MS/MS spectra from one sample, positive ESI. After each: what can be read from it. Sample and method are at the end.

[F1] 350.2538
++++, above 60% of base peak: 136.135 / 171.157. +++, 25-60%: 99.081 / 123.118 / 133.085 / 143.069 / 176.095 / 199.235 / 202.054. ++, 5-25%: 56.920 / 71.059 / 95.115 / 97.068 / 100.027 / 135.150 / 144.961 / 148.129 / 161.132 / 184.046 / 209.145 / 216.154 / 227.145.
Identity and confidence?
No confident formula. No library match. Retention 14.1 min.

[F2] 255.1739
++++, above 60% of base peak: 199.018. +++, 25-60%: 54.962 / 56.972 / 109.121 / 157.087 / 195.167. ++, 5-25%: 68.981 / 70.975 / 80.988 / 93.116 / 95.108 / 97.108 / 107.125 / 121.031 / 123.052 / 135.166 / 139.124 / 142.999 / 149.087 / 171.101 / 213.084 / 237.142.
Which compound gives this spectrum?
No confident formula. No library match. Retention 14.1 min.

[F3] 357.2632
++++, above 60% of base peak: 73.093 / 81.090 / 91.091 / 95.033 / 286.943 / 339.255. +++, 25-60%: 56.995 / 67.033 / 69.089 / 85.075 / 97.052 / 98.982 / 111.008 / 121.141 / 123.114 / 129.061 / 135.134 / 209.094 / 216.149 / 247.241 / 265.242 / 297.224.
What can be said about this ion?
Ion formula probably C20H37O5+. Retention 14.1 min.

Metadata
Source: Homo sapiens
Instrument: Orbitrap Eclipse
Method: MS/MS in quadrupole linear ion trap
Material: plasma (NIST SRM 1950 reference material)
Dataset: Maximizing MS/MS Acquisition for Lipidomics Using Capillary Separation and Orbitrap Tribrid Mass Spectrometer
Tags: lipidomics, nanoLC, tribrid instrument
MassIVE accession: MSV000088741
